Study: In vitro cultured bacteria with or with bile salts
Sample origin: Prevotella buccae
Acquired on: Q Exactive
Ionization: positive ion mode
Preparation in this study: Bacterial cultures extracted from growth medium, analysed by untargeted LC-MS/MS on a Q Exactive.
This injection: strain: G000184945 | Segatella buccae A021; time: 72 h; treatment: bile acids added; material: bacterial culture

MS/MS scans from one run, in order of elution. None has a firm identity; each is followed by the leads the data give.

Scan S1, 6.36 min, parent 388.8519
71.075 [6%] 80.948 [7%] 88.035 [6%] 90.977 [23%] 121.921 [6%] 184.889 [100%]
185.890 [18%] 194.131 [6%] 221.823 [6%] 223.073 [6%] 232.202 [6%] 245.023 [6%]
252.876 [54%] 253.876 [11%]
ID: Reads as inorganic or metal-containing ion.

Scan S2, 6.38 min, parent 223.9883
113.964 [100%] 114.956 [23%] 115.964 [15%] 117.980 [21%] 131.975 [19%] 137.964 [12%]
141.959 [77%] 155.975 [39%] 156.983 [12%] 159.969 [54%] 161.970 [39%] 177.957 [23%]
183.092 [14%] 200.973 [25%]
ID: Reads as inorganic or metal-containing ion.

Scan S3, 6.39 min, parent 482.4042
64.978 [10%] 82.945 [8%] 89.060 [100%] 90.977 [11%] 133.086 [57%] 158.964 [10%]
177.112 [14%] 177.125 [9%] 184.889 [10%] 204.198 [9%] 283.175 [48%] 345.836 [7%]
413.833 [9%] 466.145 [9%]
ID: C25H56NO7+; most likely C25H52O7 as [M+NH4]+. No structure assigned.
Peak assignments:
- 283.175: C12H27O7+ (C13H29N lost)
Ranked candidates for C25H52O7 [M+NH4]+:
- CCCCCCCCCCCCCOCCOCCOCCOCCOCCOCCO, p=0.23
- CCCCCCCCCCCC(C)OCCOCCOCCOCCOCCOCCO (in silico), p=0.09
- not listed, p=0.68

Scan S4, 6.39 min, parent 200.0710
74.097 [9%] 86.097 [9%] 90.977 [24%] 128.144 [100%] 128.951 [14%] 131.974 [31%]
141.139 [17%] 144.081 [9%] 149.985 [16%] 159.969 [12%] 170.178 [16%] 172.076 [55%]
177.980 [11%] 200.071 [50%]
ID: Losses from the precursor: CO to 172.076. By mass alone: 144.081 C10H10N+.

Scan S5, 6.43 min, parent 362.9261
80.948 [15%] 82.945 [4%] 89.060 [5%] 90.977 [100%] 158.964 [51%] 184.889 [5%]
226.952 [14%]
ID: Reads as salt cluster ion (C5H5O10Na6+).

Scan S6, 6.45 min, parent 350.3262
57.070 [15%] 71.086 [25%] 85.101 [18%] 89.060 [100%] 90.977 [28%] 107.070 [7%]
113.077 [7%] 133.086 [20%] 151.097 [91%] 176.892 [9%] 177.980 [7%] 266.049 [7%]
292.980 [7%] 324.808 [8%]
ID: [M+NH4]+ of C19H40O4; a weak lead is 2-[2-(2-tridecoxyethoxy)ethoxy]ethanol, CCCCCCCCCCCCCOCCOCCOCCO or something close to it.
Peak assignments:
- 57.070: C4H9+
- 71.086: C5H11+
- 85.101: C6H13+
- 107.070: C4H11O3+
- 151.097: C6H15O4+ (C13H29N lost)
Ranked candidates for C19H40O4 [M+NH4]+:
- 2-[2-(2-tridecoxyethoxy)ethoxy]ethanol, CCCCCCCCCCCCCOCCOCCOCCO, p=0.55
- 2-[2-[2-(11-methyldodecoxy)ethoxy]ethoxy]ethanol, CC(C)CCCCCCCCCCOCCOCCOCCO, p=0.07
- not listed, p=0.38

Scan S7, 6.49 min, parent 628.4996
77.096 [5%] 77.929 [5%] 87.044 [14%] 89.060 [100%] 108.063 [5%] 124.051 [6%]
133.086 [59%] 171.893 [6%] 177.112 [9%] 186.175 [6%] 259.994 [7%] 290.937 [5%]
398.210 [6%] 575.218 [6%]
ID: Tentative composition C32H70NO10+. This spectrum alone may not be enough to confirm it.
Peak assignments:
- 87.044: C4H7O2+
- 89.060: C4H9O2+
- 133.086: C6H13O3+
- 177.112: C8H17O4+

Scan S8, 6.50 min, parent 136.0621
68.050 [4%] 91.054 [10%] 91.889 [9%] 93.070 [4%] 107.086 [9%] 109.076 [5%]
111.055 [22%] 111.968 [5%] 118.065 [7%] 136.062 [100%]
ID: Tentative composition C5H6N5+. This scan alone may not settle the call.

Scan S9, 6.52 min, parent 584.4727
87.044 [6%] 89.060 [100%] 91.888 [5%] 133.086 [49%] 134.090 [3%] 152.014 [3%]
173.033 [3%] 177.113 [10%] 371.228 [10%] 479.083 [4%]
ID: [M+NH4]+ of C30H62O9; a weak lead is CCCCCCCCCCCCCCOCCOCCOCCOCCOCCOCCOCCOCCO or something close to it.
Peak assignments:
- 87.044: C4H7O2+
- 89.060: C4H9O2+
- 133.086: C6H13O3+
- 177.113: C8H17O4+
- 371.228: C16H35O9+
Ranked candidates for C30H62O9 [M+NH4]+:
- CCCCCCCCCCCCCCOCCOCCOCCOCCOCCOCCOCCOCCO, p=0.59
- not listed, p=0.41

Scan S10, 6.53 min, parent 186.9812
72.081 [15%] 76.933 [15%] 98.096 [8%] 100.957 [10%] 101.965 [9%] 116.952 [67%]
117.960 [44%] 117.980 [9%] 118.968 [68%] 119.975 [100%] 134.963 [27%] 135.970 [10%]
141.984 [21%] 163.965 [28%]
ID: Reads as inorganic or metal-containing ion.

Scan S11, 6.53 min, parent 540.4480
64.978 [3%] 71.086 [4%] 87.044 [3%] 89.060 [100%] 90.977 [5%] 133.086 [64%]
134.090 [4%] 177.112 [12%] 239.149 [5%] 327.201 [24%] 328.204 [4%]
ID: [M+NH4]+ of C28H58O8; a weak lead is CCCCCCCCCCCCCCOCCOCCOCCOCCOCCOCCOCCO or something close to it.
Peak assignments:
- 239.149: C10H23O6+
- 327.201: C14H31O8+
Ranked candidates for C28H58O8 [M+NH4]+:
- CCCCCCCCCCCCCCOCCOCCOCCOCCOCCOCCOCCO, p=0.59
- not listed, p=0.41

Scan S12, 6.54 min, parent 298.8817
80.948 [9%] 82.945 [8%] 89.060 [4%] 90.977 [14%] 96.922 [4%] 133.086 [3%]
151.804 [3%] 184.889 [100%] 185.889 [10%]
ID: Reads as inorganic or metal-containing ion.

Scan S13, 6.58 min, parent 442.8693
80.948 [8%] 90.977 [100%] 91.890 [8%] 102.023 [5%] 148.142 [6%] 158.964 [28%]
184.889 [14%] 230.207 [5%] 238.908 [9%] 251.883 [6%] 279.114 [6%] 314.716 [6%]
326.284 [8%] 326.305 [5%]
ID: Reads as inorganic or metal-containing ion.

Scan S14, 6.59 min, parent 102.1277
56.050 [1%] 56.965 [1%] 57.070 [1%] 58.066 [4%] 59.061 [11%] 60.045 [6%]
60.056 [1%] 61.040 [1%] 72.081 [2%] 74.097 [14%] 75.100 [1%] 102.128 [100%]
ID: Likely Triethylamine, CCN(CC)CC (C6H15N, [M+H]+). Class: Organonitrogen compounds.
Peak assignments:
- 57.070: C4H9+ (C2H7N lost)
- 58.066: C3H8N+ (C3H8 lost)
- 72.081: C4H10N+ (C2H6 lost)
- 74.097: C4H12N+ (C2H4 lost)
- 102.128: C6H16N+ precursor
Ranked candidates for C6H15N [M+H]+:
- Triethylamine, CCN(CC)CC, p=0.80
- not listed, p=0.20

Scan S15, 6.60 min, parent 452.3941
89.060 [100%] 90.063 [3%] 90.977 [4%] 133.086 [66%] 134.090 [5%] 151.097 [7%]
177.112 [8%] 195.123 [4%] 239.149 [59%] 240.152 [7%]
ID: [M+NH4]+ of C24H50O6; probably CCCCCCCCCCCCCCOCCOCCOCCOCCOCCO or a near isomer.
Peak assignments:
- 151.097: C6H15O4+
- 239.149: C10H23O6+
Ranked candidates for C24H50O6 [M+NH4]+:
- CCCCCCCCCCCCCCOCCOCCOCCOCCOCCO, p=0.74
- not listed, p=0.26

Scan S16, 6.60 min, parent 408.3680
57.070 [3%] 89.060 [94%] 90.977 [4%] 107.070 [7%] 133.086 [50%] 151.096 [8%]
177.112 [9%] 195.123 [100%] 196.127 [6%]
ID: [M+NH4]+ of C22H46O5; a weak lead is 2-[2-[2-(2-tetradecoxyethoxy)ethoxy]ethoxy]ethanol, CCCCCCCCCCCCCCOCCOCCOCCOCCO or something close to it. Class: Organooxygen compounds.
Peak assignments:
- 107.070: C4H11O3+
- 151.096: C6H15O4+
- 195.123: C8H19O5+
Ranked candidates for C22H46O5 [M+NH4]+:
- 2-[2-[2-(2-tetradecoxyethoxy)ethoxy]ethoxy]ethanol, CCCCCCCCCCCCCCOCCOCCOCCOCCO, p=0.64
- not listed, p=0.36

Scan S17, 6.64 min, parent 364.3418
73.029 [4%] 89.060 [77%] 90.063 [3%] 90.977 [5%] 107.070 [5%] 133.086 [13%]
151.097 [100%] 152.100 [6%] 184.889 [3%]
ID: [M+NH4]+ of C20H42O4; a weak lead is 2-[2-(2-tetradecoxyethoxy)ethoxy]ethanol, CCCCCCCCCCCCCCOCCOCCOCCO or something close to it.
Peak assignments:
- 73.029: C3H5O2+
- 107.070: C4H11O3+
- 151.097: C6H15O4+
Ranked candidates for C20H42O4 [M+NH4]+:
- 2-[2-(2-tetradecoxyethoxy)ethoxy]ethanol, CCCCCCCCCCCCCCOCCOCCOCCO, p=0.52
- 2-[2-(2-tetradecan-2-yloxyethoxy)ethoxy]ethanol, CCCCCCCCCCCCC(C)OCCOCCOCCO, p=0.05
- not listed, p=0.43

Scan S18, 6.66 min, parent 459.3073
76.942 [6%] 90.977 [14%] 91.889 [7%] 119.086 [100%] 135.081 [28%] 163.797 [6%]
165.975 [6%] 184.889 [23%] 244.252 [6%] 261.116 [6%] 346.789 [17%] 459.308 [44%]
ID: By mass alone: 135.081 C9H11O+, 119.086 C9H11+.

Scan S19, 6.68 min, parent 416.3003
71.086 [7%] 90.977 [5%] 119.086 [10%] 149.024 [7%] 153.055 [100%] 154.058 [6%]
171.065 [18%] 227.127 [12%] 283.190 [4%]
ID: Tentative composition C22H42NO6+.
Peak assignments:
- 71.086: C5H11+
- 119.086: C9H11+
- 149.024: C8H5O3+
- 153.055: C8H9O3+
- 171.065: C8H11O4+
- 227.127: C12H19O4+ (C10H23NO2 lost)

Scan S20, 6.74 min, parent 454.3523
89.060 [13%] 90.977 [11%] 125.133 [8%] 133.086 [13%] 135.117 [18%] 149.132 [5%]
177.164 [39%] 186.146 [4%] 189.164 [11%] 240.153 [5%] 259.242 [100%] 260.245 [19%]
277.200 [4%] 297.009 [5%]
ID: Tentative composition C26H48NO5+.
Peak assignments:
- 125.133: C9H17+
- 135.117: C10H15+
- 149.132: C11H17+
- 177.164: C13H21+
- 189.164: C14H21+
- 259.242: C19H31+ (C7H17NO5 lost)
Ranked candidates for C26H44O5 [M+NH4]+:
- CC(C)C1CCC2C(=CCC3C(C)(C(=O)OCCOCCOCCO)CCCC23C)C1 (in silico), p=0.11
- not listed, p=0.89

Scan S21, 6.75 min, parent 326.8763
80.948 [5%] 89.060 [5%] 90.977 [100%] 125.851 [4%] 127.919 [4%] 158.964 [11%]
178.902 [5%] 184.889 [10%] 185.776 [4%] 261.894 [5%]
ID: Reads as inorganic or metal-containing ion.

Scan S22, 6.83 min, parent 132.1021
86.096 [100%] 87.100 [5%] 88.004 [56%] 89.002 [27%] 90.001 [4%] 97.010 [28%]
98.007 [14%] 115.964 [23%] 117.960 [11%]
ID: C6H14NO2+; most likely C6H13NO2 as [M+H]+. No structure assigned. Some main peaks are unassigned, so the spectrum may be mixed.

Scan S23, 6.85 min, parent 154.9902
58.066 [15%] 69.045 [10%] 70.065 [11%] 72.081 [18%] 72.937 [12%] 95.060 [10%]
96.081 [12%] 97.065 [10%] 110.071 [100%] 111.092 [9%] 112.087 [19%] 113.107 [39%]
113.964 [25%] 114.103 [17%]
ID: Unknown.

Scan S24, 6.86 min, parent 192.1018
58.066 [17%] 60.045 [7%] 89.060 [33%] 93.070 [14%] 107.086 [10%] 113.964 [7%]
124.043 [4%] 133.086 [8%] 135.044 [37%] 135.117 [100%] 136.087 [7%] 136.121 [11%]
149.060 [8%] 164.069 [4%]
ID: The ion is C11H14NO2+. This scan alone may not settle the call. Some main peaks are unassigned, so the spectrum may be mixed.

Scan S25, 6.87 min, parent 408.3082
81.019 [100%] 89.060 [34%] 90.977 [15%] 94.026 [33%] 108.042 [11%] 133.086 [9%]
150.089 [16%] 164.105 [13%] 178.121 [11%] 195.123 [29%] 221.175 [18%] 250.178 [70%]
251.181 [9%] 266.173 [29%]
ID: Tentative composition C22H43NNaO4+.
Peak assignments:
- 81.019: CH5O4+
- 94.026: C3H5NNaO+
- 108.042: C4H7NNaO+
- 150.089: C7H13NNaO+
- 164.105: C8H15NNaO+
- 178.121: C9H17NNaO+
- 221.175: C11H25O4+ (C11H18NNa lost)
- 250.178: C13H25NNaO2+ (C9H18O2 lost)
- 266.173: C13H25NNaO3+ (C9H18O lost)

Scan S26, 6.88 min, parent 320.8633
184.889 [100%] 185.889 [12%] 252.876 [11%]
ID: Reads as inorganic or metal-containing ion.

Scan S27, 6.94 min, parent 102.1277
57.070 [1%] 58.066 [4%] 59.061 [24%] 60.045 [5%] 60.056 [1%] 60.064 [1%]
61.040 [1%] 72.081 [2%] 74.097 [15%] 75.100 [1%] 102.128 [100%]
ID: The ion is C6H16N+.

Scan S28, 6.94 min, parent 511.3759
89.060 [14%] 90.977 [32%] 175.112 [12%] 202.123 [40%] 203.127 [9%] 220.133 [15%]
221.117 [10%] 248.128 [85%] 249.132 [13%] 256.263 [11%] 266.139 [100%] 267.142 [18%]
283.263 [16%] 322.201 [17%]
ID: By mass alone: 89.060 C4H9O2+.

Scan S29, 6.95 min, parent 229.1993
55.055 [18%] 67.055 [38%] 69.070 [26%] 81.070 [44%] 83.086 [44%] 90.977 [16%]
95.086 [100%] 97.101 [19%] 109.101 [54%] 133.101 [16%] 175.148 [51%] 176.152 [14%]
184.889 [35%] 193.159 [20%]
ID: The ion is C13H26NO2+. The selected precursor is its M+1 isotope peak.
